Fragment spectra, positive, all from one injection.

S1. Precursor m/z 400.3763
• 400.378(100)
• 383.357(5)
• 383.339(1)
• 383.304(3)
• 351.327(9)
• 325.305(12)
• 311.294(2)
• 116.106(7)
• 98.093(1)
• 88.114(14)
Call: Composition C24H50NO3+; not identified further. A better scan would help confirm this. It comes off at 264 s.

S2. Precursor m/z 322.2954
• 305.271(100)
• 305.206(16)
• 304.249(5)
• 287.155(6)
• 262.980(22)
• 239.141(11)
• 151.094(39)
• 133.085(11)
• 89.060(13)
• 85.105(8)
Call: Neutral losses: NH3 to 305.271. By mass alone: 89.060 C4H9O2+. It comes off at 94 s.

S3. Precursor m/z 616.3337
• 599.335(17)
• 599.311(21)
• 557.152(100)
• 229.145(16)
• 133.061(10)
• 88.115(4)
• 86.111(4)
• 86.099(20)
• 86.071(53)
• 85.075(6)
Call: Neutral losses: NH3 to 599.311. By mass alone: 85.075 C4H9N2+. It comes off at 131 s.

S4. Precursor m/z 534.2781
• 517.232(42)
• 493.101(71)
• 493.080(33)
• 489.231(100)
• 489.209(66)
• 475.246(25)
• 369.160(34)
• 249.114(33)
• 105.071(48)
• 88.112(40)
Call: By mass alone: 105.071 C8H9+, 88.112 C5H14N+. It comes off at 85 s.

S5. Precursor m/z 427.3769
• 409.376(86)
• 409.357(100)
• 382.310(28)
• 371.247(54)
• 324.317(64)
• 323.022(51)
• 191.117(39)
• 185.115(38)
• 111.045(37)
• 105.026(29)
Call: Best ion formula, uncertain: C26H51O4+. A better scan would help confirm this. It comes off at 293 s.

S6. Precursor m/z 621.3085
• 621.309(100) = precursor
• 591.302(1) = C32H49O6P2+ (CH2O lost)
• 565.247(17) = C29H43O7P2+ (C4H8 lost)
• 535.237(2) = C28H41O6P2+ (C5H10O lost)
• 509.184(13) = C25H35O7P2+
• 453.121(3) = C21H27O7P2+
• 377.091(2) = C15H23O7P2+
• 335.177(2)
• 279.114(2) = C15H20O3P+
• 223.051(2) = C11H12O3P+
Call: Likely formula C33H50O7P2 ([M+H]+, ion C33H51O7P2+). (p = 0.87). It comes off at 296 s.
Candidates for C33H50O7P2 [M+H]+, with the chance of each: 30% CC(C)(C)c1ccc(OP2OCC3(CO2)COP(=O)(Oc2ccc(C(C)(C)C)cc2C(C)(C)C)OC3)c(C(C)(C)C)c1; 4% CC(C)(C)c1ccc(OP2(=O)OCC3(CO2)COP(=O)(c2ccc(C(C)(C)C)cc2C(C)(C)C)OC3)c(C(C)(C)C)c1 (in silico); 66% other

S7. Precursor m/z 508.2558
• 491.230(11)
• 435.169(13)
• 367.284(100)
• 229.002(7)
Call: Candidate ion formulas, none certain: C23H44NO7P2+ 0.19. Neutral losses: NH3 to 491.230. It comes off at 108 s.

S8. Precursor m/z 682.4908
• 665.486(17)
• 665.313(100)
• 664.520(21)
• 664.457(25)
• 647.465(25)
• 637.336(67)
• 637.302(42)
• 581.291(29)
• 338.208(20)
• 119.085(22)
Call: By mass alone: 119.085 C9H11+. It comes off at 197 s.

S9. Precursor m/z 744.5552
• 744.551(85) = precursor
• 727.522(12) = C41H76O8P+ (NH3 lost)
• 603.527(3)
• 601.516(100) = C39H69O4+
• 184.073(9) = C5H15NO4P+
Call: Best ion formula, uncertain: C41H79NO8P+. A better scan would help confirm this. (p = 0.74). It comes off at 357 s.

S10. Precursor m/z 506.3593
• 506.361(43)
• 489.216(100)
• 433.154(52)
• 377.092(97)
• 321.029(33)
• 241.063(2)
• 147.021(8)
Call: Best ion formula, uncertain: C26H53NO6P+. Much of the strong signal is not assigned to this ion. It comes off at 125 s.

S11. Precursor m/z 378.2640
• 361.306(21)
• 349.287(8)
• 343.211(29)
• 279.095(9)
• 172.107(19)
• 149.031(5)
• 121.100(6)
• 100.113(100) = C6H14N+
• 99.093(6)
• 83.089(10)
Call: Likely formula C22H35NO4 ([M+H]+, ion C22H36NO4+). Likely class: Benzene and substituted derivatives. A better scan would help confirm this. (p = 0.84). It comes off at 310 s.
Candidates for C22H35NO4 [M+H]+, with the chance of each: 14% CCCCCCCCOC(=O)c1ccccc1C(=O)OCCN(CC)CC; 86% other

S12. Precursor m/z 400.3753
• 400.379(100) = precursor
• 383.354(3) = C24H47O3+ (NH3 lost)
• 383.322(3)
• 382.321(3)
• 365.335(4)
• 341.270(3)
• 340.356(40) = C22H46NO+ (C2H4O2 lost)
• 322.336(1)
• 311.291(19)
• 85.032(1)
Call: Best ion formula, uncertain: C24H50NO3+. A better scan would help confirm this. (p = 0.88). It comes off at 194 s.

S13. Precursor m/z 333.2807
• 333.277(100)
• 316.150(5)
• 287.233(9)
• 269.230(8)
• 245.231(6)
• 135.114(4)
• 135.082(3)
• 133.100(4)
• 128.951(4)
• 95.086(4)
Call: By mass alone: 95.086 C7H11+. It comes off at 267 s.

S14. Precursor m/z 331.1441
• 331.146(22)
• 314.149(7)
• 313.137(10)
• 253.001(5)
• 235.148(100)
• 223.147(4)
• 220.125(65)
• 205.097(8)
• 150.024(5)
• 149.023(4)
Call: Candidate ion formulas, none certain: C20H24ClO2+ 0.49. It comes off at 115 s.

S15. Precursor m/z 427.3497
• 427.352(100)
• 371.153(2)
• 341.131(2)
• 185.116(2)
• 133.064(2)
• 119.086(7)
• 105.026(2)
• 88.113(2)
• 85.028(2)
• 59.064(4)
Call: By mass alone: 119.086 C9H11+, 88.113 C5H14N+, 85.028 C4H5O2+. It comes off at 82 s.

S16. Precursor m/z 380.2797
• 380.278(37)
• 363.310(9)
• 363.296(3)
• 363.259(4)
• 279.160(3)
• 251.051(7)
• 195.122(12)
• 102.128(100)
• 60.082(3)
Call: Candidate ion formulas, none certain: C22H38NO4+ 0.20. By mass alone: 102.128 C6H16N+. It comes off at 97 s.

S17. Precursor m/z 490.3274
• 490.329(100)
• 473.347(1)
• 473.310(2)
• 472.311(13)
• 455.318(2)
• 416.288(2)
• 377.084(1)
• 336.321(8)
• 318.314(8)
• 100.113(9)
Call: Best ion formula, uncertain: C25H49NO6P+. A better scan would help confirm this. It comes off at 147 s.

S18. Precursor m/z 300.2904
• 300.286(15) = precursor
• 283.264(100) = C18H35O2+ (NH3 lost)
• 283.175(14)
• 265.250(41)
• 247.241(22) = C18H31+ (2 H2O + NH3 lost)
• 213.181(6)
• 177.164(5)
• 163.147(5)
• 149.132(7) = C11H17+
• 135.117(8) = C10H15+
Call: Composition C18H38NO2+; not identified further. A better scan would help confirm this. (p = 0.95). It comes off at 185 s.

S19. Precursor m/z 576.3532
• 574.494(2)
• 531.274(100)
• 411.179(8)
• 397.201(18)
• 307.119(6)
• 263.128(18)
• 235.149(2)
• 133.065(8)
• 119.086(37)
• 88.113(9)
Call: By mass alone: 119.086 C9H11+, 88.113 C5H14N+. It comes off at 123 s.

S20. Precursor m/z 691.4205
• 691.416(39) = precursor
• 631.363(3)
• 576.504(3)
• 413.263(100) = C24H38NaO4+
• 301.209(4)
• 301.142(21)
Call: Best ion formula, uncertain: C40H60NaO8+. (p = 0.65). It comes off at 139 s.

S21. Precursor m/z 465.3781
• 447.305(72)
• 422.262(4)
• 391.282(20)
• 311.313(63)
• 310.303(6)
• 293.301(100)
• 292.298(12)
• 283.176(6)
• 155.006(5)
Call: Best ion formula, uncertain: C25H53O7+. This ion alone may not settle the call. It comes off at 124 s.

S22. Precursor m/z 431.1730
• 431.172(100) = precursor
• 375.106(3)
• 335.175(3) = C19H28O3P+ (CH5O3P lost)
• 330.239(2)
• 279.114(3) = C15H20O3P+
• 243.015(2)
• 225.066(3) = C11H14O3P+
• 225.003(2)
• 161.036(14) = C6H10O3P+
• 147.116(3) = C11H15+
Call: Best ion formula, uncertain: C20H33O6P2+. (p = 0.53). It comes off at 196 s.
Candidates for C20H32O6P2 [M+H]+, with the chance of each: 17% COP1OCC2(CO1)COP(Oc1ccc(C(C)(C)C)cc1C(C)(C)C)OC2 (in silico); 83% other

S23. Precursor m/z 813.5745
• 628.536(100)
• 627.533(15)
• 342.308(7)
• 341.305(7) = C21H41O3+
Call: Best ion formula, uncertain: C47H83NaO7P+. This ion alone may not settle the call. (p = 0.63). It comes off at 358 s.

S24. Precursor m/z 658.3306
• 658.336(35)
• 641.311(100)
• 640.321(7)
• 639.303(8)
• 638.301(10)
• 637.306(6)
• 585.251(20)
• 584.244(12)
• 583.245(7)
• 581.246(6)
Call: Candidate ion formulas, none certain: C40H47ClF2N3O+ 0.50; C39H47F2N3O2P+ 0.50. It comes off at 158 s.

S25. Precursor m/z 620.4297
• 620.426(100) = precursor
• 602.416(9) = C32H61NO7P+ (H2O lost)
• 525.216(4)
• 479.404(4)
• 392.297(12)
• 334.139(5) = C14H25NO6P+
• 309.100(3)
• 229.142(19) = C12H21O4+
• 184.073(7) = C5H15NO4P+
• 155.103(3)
Call: Best ion formula, uncertain: C32H63NO8P+. Likely class: Glycerophospholipids. (p = 0.83). It comes off at 219 s.

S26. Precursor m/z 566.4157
• 566.415(100) = precursor
• 549.408(2)
• 548.438(2)
• 548.413(3)
• 548.364(1)
• 394.403(8) = C26H52NO+
• 383.367(1) = C28H47+
• 369.349(17) = C27H45+
• 184.070(11)
• 104.108(2)
Call: Tentatively the lipid LPC 21:0 (C29H60NO7P, [M+H]+). A better scan would help confirm this. (p = 0.65). It comes off at 236 s.

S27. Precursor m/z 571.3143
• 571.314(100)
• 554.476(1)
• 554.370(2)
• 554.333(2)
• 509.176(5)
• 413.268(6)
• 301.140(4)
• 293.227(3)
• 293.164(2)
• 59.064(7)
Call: Best ion formula, uncertain: C28H53KO7P+. This ion alone may not settle the call. It comes off at 146 s.

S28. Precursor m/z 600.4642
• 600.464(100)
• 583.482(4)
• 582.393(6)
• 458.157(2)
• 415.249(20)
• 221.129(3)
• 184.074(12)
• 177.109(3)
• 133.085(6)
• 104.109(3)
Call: Unknown. It comes off at 148 s.

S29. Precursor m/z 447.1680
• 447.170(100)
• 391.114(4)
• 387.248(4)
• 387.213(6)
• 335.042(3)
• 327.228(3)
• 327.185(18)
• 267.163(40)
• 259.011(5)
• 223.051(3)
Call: Candidate ion formulas, none certain: C21H27N4O5S+ 0.12. It comes off at 90 s.

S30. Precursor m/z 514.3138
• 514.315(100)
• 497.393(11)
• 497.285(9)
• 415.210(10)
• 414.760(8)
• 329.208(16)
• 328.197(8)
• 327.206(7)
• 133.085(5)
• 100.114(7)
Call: No confident match or formula. It comes off at 92 s.

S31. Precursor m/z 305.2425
• 305.242(100) = precursor
• 287.243(2)
• 222.977(2)
• 200.178(7)
• 200.170(5)
• 119.083(9)
• 113.059(8) = C6H9O2+
• 111.115(8)
• 91.053(6)
• 69.073(4)
Call: Best ion formula, uncertain: C18H34NaO2+. This ion alone may not settle the call. (p = 0.82). It comes off at 183 s.

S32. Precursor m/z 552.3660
• 535.422(5)
• 535.362(10)
• 535.332(33)
• 534.387(14)
• 476.233(8)
• 476.203(10)
• 401.277(14)
• 297.277(7) = C19H37O2+
• 184.073(100) = C5H15NO4P+
• 119.085(17) = C9H11+
Call: Best ion formula, uncertain: C27H55NO8P+. Likely class: Glycerophospholipids. (p = 0.56). It comes off at 189 s.

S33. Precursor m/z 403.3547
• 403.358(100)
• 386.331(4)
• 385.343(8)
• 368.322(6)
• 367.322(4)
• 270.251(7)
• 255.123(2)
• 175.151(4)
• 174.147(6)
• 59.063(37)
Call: Best ion formula, uncertain: C27H47O2+. It comes off at 191 s.

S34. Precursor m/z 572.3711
• 572.372(100) = precursor
• 570.534(1)
• 554.359(2) = C30H53NO6P+ (H2O lost)
• 554.342(1)
• 519.393(1)
• 184.072(32) = C5H15NO4P+
• 125.001(1) = C2H6O4P+
Call: Best ion formula, uncertain: C30H55NO7P+. Likely class: Glycerophospholipids. (p = 0.65). It comes off at 102 s.

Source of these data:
Sample origin: Mus musculus
This injection: time: 16 weeks of age; treatment: high-fat diet; material: sciatic nerve; strain: C57BL/6
Dataset: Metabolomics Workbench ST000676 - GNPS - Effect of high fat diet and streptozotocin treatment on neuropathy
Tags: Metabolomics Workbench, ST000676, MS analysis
